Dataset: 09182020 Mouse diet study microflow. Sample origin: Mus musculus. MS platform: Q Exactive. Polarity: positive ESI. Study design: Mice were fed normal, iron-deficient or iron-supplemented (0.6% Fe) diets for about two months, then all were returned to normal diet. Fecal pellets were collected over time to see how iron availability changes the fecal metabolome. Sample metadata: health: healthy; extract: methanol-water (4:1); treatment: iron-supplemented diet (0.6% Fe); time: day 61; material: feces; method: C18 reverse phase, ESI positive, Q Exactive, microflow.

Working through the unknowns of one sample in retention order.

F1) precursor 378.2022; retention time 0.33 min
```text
84.0814: 5% <C5H10N+>
86.0971: 14% <C5H12N+>
100.0761: 14% <C5H10NO+>
116.0710: 74% <C5H10NO2+>
120.0810: 18% <C8H10N+>
136.0483: 57%
136.0759: 100% <C8H10NO+>
147.0444: 14% <C9H7O2+>
159.0278: 6%
215.1398: 9% <C10H19N2O3+>
217.1340: 9% <C13H17N2O+>
218.1179: 8% <C13H16NO2+>
220.9989: 8%
235.1439: 4% <C13H19N2O2+>
242.1005: 8%
245.1288: 4% <C14H17N2O2+>
246.1128: 27% <C14H16NO3+>
262.1085: 5% <C14H16NO4+>
263.1392: 89% <C14H19N2O3+>
267.0954: 5%
279.1342: 38% <C14H19N2O4+ loss of C5H9NO>
361.1774: 5% <C19H25N2O5+ loss of NH3>
```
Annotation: Tentatively Val-Tyr-Pro, CC(C)C(N)C(=O)NC(Cc1ccc(O)cc1)C(=O)N1CCCC1C(=O)O or a related isomer (C19H27N3O5, [M+H]+).
Chance of each structure for C19H27N3O5 [M+H]+: Val-Tyr-Pro, CC(C)C(N)C(=O)NC(Cc1ccc(O)cc1)C(=O)N1CCCC1C(=O)O: 0.13; NCCCCC(=O)NC(Cc1ccc(O)cc1)C(=O)N1CCCC1C(=O)O (in silico): 0.11; Tyr-Val-Pro, CC(C)C(NC(=O)C(N)Cc1ccc(O)cc1)C(=O)N1CCCC1C(=O)O: 0.07; other: 0.69

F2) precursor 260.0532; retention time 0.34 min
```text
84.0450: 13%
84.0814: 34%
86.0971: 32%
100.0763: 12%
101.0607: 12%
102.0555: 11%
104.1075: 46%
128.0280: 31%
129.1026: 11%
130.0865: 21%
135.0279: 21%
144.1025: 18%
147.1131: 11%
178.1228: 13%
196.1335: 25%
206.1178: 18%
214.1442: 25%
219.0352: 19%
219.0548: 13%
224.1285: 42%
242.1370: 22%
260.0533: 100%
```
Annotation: By mass alone: 104.1075 C5H14NO+, 102.0555 C4H8NO2+, 100.0763 C5H10NO+, 84.0450 C4H6NO+. No formula scored well. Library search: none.

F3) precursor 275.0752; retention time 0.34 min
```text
159.0279: 100% <C5H4N4NaO+>
275.0743: 18% <precursor>
```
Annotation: Tentatively Deoxyinosine, O=c1[nH]cnc2c1ncn2C1CC(O)C(CO)O1 (C10H12N4O4, [M+Na]+).
Chance of each structure for C10H12N4O4 [M+Na]+: Deoxyinosine, O=c1[nH]cnc2c1ncn2C1CC(O)C(CO)O1: 0.60; other: 0.40

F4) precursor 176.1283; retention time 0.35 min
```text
76.0764: 13% <C3H10NO+>
83.0497: 2% <C5H7O+ loss of C3H11NO2>
84.0814: 4% <C5H10N+ loss of C3H8O3>
84.9604: 1%
101.0602: 23% <C5H9O2+ loss of C3H9NO>
112.0761: 14% <C6H10NO+ loss of C2H8O2>
112.1124: 4% <C7H14N+ loss of CH2O2 + H2O>
113.0713: 20%
114.0553: 4% <C5H8NO2+ loss of C3H10O>
115.0869: 8%
116.0709: 5% <C5H10NO2+ loss of C3H8O>
130.0865: 4% <C6H12NO2+ loss of C2H6O>
130.1228: 2% <C7H16NO+ loss of CH2O2>
140.0710: 2%
140.1071: 21% <C8H14NO+ loss of 2 H2O>
141.0658: 1%
158.0814: 3%
158.1176: 6% <C8H16NO2+ loss of H2O>
159.0765: 39%
176.1283: 100% <precursor>
```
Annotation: Ion C8H18NO3+, likely [M+H]+ of C8H17NO3; structure open.
Chance of each structure for C8H17NO3 [M+H]+: 5-(3-hydroxypropylamino)pentanoic acid, O=C(O)CCCCNCCCO: 0.15; other: 0.85

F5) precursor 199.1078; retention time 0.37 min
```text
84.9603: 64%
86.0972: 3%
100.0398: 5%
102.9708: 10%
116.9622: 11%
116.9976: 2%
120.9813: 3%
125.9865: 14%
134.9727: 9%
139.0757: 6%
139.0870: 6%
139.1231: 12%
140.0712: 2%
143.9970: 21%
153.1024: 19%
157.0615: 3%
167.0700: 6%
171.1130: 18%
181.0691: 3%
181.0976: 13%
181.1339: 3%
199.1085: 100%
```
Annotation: Best ion formula, uncertain: C9H15N2O3+. Another ion of the same compound would help confirm this.

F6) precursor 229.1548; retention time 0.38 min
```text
84.0815: 4%
86.0608: 5% <C4H8NO+>
86.0971: 21% <C5H12N+>
111.0445: 6% <C6H7O2+>
113.0350: 4% <C4H5N2O2+>
114.0553: 9% <C5H8NO2+>
116.0710: 52% <C5H10NO2+>
130.0500: 5% <C5H8NO3+ loss of C6H13N>
133.0321: 5%
134.0356: 4%
142.0864: 9% <C7H12NO2+ loss of C4H9NO>
147.0808: 3%
151.0758: 4% <C9H11O2+ loss of C2H10N2O>
165.0912: 3%
183.0910: 7%
183.1129: 6% <C9H15N2O2+ loss of C2H6O>
184.0970: 36% <C9H14NO3+ loss of C2H7N>
199.1077: 6% <C9H15N2O3+ loss of C2H6>
211.0967: 4%
212.0919: 100%
212.1274: 3%
229.1549: 99% <precursor>
```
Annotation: The ion is C11H21N2O3+.

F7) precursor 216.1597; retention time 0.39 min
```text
81.0704: 6% <C6H9+>
84.0451: 8% <C4H6NO+>
95.0861: 8% <C7H11+>
98.0604: 7% <C5H8NO+>
116.0709: 12% <C5H10NO2+>
122.0604: 17%
131.0165: 7%
133.9272: 7%
135.1172: 11%
142.0501: 7%
151.9382: 12%
153.1278: 8% <C10H17O+ loss of CH5NO2>
162.1278: 8% <C11H16N+ loss of 3 H2O>
163.1124: 7% <C11H15O+ loss of 2 H2O + NH3>
168.0658: 34%
170.0636: 9%
180.1385: 45% <C11H18NO+ loss of 2 H2O>
198.0758: 13%
198.1491: 100% <C11H20NO2+ loss of H2O>
199.0796: 7%
199.1167: 11%
216.1596: 83% <precursor>
```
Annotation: Ion C11H22NO3+, likely [M+H]+ of C11H21NO3; structure open.

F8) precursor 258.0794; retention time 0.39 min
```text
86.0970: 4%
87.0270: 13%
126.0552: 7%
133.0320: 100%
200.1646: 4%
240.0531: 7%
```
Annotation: Formula candidates: C11H16NO4S+ (score 0.71, explains 59%). If right, neutral C11H15NO4S, [M+H]+. If C11H16NO4S+: assigned ions: 133.0320 C5H9O2S+, 126.0552 C6H8NO2+, 87.0270 C4H7S+, 86.0970 C5H12N+. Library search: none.

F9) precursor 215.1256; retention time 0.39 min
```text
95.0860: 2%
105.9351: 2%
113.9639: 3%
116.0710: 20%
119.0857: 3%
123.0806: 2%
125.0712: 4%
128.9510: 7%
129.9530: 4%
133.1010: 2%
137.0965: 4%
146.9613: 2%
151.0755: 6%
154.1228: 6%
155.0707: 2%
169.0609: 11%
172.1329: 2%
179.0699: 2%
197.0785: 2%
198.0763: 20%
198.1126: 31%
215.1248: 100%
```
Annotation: By mass alone: 155.0707 C8H11O3+. No formula scored well. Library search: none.

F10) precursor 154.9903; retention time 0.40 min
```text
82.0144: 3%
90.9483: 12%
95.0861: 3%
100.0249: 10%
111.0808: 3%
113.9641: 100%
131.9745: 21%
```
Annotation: Likely iron adduct ion: FeC4H7N2O+.

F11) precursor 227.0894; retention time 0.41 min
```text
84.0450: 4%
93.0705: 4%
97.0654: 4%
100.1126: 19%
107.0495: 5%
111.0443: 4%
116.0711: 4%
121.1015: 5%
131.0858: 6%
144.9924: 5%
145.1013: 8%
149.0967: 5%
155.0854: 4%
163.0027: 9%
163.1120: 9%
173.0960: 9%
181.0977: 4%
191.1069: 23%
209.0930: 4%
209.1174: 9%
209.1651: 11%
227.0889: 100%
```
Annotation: By mass alone: 155.0854 C12H11+, 116.0711 C5H10NO2+, 97.0654 C6H9O+, 84.0450 C4H6NO+. No formula scored well. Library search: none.

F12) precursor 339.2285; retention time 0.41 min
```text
80.0502: 4% <C5H6N+>
84.0814: 31% <C5H10N+>
85.0403: 44% <C3H5N2O+>
86.0972: 8% <C5H12N+>
109.1018: 4% <C8H13+>
116.0714: 7% <C5H10NO2+>
130.0868: 9% <C6H12NO2+>
133.0316: 4%
155.1073: 5% <C9H15O2+>
164.1074: 4% <C10H14NO+>
173.1176: 7% <C9H17O3+>
192.1385: 4% <C12H18NO+>
196.1339: 5% <C11H18NO2+>
210.1497: 7% <C12H20NO2+>
239.1393: 16% <C12H19N2O3+>
257.0120: 6%
258.1857: 12% <C17H24NO+ loss of CH7NO3>
275.2103: 10%
276.1959: 63% <C17H26NO2+ loss of CH5NO2>
321.1832: 6%
321.2184: 25% <C18H29N2O3+ loss of H2O>
339.2298: 100% <precursor>
```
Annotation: Best ion formula, uncertain: C18H31N2O4+. This scan alone may not settle the call.

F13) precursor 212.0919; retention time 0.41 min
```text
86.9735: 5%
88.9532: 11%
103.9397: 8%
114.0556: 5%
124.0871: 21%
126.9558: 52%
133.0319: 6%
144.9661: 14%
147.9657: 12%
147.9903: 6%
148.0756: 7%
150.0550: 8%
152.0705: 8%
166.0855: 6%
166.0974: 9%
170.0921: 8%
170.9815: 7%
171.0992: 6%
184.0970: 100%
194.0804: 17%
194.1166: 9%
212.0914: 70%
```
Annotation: Best ion formula, uncertain: C10H14NO4+. Another ion of the same compound would help confirm this.

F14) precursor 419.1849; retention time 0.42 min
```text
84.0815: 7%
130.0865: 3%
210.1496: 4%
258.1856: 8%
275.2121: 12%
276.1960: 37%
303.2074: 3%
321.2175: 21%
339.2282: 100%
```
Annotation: Losses from the precursor: SO3 to 339.2282. Formula candidates: C18H31N2O7S+ (score 0.19, explains 90%). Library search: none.

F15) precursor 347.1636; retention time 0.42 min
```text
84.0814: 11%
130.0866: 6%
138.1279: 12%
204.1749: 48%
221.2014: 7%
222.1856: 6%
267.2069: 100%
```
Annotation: Losses from the precursor: SO3 to 267.2069. Formula candidates: C15H27N2O5S+ (score 0.61, explains 94%). If right, neutral C15H26N2O5S, [M+H]+. If C15H27N2O5S+: fragments: 267.2069 C15H27N2O2+, 222.1856 C14H24NO+, 221.2014 C14H25N2+, 204.1749 C14H22N+, 138.1279 C9H16N+, 130.0866 C6H12NO2+, 84.0814 C5H10N+. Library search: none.

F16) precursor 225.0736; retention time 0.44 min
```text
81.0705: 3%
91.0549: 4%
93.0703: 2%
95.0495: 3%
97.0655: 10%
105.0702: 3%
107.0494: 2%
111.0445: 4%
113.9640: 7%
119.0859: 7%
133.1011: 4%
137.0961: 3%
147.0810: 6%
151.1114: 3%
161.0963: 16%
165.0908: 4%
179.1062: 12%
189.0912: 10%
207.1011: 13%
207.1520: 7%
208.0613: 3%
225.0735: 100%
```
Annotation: Best ion formula, uncertain: C9H14NaO5+. The call may need more than this one scan.

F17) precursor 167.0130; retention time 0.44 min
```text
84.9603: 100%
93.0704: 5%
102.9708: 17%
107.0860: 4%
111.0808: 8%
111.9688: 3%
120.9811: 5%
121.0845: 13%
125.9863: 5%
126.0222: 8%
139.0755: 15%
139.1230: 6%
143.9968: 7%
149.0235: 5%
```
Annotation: Likely inorganic or metal-containing ion. This scan alone may not settle the call.

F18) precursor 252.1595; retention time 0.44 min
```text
124.0393: 3% <C6H6NO2+>
129.0185: 3%
136.0619: 16%
138.0532: 3%
148.0396: 6%
149.0835: 3%
194.0453: 4%
206.1541: 42% <C13H20NO+ loss of CH2O2>
234.0771: 2%
234.1124: 2%
234.1490: 47% <C14H20NO2+ loss of H2O>
252.1596: 100% <precursor>
```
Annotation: Ion C14H22NO3+, likely [M+H]+ of C14H21NO3; structure open.

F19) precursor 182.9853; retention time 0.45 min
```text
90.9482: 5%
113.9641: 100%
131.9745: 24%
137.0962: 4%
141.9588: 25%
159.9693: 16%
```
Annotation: Likely inorganic or metal-containing ion.

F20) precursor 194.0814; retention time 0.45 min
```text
76.0400: 52% <C2H6NO2+>
91.0548: 100% <C7H7+ benzyl/tropylium>
94.0656: 4% <C6H8N+>
111.9688: 8%
130.0173: 4%
142.9785: 4%
153.0410: 8%
170.9734: 5%
194.0818: 4% <precursor>
```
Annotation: [M+H]+ of C10H11NO3, probably Phenylacetylglycine, O=C(O)CNC(=O)Cc1ccccc1. Likely class: Carboxylic acids and derivatives.
Chance of each structure for C10H11NO3 [M+H]+: Phenylacetylglycine, O=C(O)CNC(=O)Cc1ccccc1: 0.89; other: 0.11

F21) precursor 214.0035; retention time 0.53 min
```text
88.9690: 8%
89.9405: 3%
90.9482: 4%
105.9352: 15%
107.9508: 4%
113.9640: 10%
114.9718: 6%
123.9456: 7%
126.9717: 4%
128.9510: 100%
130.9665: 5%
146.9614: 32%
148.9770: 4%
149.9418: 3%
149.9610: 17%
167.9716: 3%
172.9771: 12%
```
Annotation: Likely inorganic or metal-containing ion.

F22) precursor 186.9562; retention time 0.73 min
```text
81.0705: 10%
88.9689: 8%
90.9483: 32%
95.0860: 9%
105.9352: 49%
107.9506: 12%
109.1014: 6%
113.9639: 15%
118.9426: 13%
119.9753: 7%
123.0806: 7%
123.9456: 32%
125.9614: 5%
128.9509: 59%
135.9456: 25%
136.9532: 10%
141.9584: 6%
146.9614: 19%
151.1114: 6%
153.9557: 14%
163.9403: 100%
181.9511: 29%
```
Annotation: Likely inorganic or metal-containing ion.
